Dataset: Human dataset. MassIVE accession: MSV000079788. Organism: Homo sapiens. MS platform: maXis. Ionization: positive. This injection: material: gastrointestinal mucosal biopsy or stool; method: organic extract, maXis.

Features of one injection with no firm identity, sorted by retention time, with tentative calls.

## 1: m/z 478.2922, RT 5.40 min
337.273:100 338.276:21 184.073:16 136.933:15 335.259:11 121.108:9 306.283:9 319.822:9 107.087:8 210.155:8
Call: Ion formula probably C23H45NO7P+. Class: Glycerophospholipids.
Peaks:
  337.273 C21H37O3+
  335.259 C21H35O3+
  306.283 C20H36NO+
  184.073 C5H15NO4P+
  107.087 C8H11+

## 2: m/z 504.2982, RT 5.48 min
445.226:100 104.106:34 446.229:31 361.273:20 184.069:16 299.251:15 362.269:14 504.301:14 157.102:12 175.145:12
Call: Mass differences fit C3H9N to 445.226. Low-mass fragments fit 104.106 C5H14NO+. Commonly read as 104.106 (choline), though other structures fit.

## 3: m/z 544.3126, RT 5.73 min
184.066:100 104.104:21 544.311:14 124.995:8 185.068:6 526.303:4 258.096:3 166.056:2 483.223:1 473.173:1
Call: Unassigned.

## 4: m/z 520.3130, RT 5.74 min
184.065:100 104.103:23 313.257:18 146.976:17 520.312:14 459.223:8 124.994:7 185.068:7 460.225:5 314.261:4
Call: Tentative formulas, best first: C29H46NO5S+ 0.10.

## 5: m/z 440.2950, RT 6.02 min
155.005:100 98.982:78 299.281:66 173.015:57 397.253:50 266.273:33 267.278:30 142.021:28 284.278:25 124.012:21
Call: Mass differences fit C2H8NO4P to 299.281.

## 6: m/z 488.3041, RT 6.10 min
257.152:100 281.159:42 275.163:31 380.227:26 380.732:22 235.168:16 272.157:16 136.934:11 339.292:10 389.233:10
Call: Unknown.

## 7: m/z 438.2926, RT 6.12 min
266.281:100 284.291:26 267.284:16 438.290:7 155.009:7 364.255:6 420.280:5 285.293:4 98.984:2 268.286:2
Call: Ion formula probably C21H45NO6P+. This scan alone may not settle the call.

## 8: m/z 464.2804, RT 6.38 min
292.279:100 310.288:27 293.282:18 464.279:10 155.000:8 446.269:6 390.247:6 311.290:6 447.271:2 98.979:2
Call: Ion formula probably C26H42NO4S+. This scan alone may not settle the call.
Peaks:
  390.247 C23H36NO2S+ (loss of C3H6O2)

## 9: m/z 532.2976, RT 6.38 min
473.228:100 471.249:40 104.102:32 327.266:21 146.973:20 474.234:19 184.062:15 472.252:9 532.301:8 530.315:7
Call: Ion formula probably C26H47NO8P+. This scan alone may not settle the call.
Peaks:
  532.301 C26H47NO8P+ precursor
  473.228 C23H38O8P+ (loss of C3H9N)
  471.249 C24H40O7P+ (loss of C2H7NO)
  184.062 C8H10NO4+

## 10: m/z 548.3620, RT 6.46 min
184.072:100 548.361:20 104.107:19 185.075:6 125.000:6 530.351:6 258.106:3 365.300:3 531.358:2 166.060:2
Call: Ion formula probably C26H54NNaO7P+. The selected precursor is its M+2 isotope peak.

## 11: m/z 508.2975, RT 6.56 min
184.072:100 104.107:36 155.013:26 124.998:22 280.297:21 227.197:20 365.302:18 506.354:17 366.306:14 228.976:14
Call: Tentatively the lipid PE 19:1 (C24H46NO8P, [M+H]+). This scan alone may not settle the call.
Peaks:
  184.072 C5H15NO4P+
  104.107 C5H14NO+

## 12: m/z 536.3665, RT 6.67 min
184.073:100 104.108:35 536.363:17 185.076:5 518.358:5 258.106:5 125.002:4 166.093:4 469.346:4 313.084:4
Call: Tentatively the lipid LPC 19:1 (C27H54NO7P, [M+H]+).
Peaks:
  518.358 C27H53NO6P+ (loss of H2O)
  184.073 C5H15NO4P+
  125.002 C2H6O4P+
  104.108 C5H14NO+

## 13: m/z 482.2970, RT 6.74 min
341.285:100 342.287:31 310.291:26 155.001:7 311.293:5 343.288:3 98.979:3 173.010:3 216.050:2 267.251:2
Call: Tentative formulas, best first: C26H44NO5S+ 0.09.

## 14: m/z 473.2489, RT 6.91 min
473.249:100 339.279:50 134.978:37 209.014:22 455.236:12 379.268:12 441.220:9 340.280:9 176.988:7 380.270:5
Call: Unassigned.

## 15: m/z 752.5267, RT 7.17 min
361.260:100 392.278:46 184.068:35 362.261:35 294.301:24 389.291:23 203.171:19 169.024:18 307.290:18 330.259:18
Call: Ion formula probably C42H75NO8P+. This scan alone may not settle the call.

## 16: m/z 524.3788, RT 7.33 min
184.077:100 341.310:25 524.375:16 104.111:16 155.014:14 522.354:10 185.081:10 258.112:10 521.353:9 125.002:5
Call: Tentative formulas, best first: C30H54NO4S+ 0.10.

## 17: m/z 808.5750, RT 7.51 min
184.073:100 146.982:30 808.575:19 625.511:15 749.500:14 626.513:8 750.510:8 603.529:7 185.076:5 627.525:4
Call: Ion formula probably C42H83NO11P+. This scan alone may not settle the call.
Structure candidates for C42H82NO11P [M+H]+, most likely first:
  CCCCCCCCCCCCCCCC(=O)OCC(COP(=O)([O-])OCC[N+](C)(C)C)OC(=O)CCCCCCCC1OOC(CCCCCCCC)O1 0.23
  not listed 0.77
Peaks:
  808.575 C42H83NO11P+ precursor
  749.500 C39H74O11P+ (loss of C3H9N)
  184.073 C5H15NO4P+

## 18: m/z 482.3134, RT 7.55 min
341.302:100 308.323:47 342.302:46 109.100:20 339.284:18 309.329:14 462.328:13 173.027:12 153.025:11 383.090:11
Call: No confident match or formula.

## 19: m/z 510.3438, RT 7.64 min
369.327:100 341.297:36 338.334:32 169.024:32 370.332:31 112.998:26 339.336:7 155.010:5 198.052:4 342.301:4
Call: Mass differences fit C2H8NO4P to 369.327. Low-mass fragments fit 169.024 C6H5N2O4+.

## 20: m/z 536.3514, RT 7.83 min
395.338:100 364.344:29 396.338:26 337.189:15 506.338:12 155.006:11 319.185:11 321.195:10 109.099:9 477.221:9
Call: Mass differences fit C2H8NO4P to 395.338.

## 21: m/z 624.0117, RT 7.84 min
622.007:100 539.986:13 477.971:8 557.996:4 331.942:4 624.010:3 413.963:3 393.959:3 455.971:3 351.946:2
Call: Likely inorganic or metal-containing ion. This scan alone may not settle the call.

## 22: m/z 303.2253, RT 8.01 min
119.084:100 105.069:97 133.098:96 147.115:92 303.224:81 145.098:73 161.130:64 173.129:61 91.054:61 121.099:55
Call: Not annotated.

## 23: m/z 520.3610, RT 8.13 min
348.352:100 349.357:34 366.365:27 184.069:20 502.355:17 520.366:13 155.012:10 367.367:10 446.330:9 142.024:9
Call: Mass differences fit H2O to 502.355.

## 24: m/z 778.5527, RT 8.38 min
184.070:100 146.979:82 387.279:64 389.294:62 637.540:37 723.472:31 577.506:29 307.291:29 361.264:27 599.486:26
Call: Mass differences fit C2H8NO4P to 637.540.

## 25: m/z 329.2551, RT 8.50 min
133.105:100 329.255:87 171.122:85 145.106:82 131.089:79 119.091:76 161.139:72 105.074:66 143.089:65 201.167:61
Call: Not annotated.

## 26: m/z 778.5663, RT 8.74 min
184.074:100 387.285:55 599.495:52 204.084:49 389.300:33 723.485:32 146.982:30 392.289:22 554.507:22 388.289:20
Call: Ion formula probably C45H81NO7P+. This scan alone may not settle the call.
Peaks:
  204.084 C15H10N+
  184.074 C5H15NO4P+

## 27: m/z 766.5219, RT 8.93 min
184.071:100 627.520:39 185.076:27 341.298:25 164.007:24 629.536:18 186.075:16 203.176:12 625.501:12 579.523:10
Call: Mass differences fit C2H8NO4P to 625.501.

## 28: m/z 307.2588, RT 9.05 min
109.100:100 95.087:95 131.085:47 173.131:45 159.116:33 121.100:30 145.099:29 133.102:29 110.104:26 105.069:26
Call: Low-mass fragments fit 95.087 C7H11+. Tentative formulas, best first: C15H35N2O4+ 0.18.

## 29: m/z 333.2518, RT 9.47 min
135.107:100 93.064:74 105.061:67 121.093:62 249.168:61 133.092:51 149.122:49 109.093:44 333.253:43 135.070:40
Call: Unknown.

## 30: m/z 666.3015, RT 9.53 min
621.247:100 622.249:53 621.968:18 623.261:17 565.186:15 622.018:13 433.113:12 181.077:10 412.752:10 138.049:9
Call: Mass differences fit C2H7N to 621.247.

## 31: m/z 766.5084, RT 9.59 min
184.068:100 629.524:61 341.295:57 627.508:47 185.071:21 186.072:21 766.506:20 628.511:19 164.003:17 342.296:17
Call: No confident match or formula.

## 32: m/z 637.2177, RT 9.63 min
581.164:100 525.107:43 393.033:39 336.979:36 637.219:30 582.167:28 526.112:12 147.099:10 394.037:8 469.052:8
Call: No confident match or formula.

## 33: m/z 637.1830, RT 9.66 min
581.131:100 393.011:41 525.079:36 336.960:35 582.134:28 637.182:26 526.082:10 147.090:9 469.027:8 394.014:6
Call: Tentative formulas, best first: C23H33N4O17+ 0.10.

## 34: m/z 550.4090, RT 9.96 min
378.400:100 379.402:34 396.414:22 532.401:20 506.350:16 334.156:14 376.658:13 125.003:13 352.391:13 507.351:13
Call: Mass differences fit H2O to 532.401.
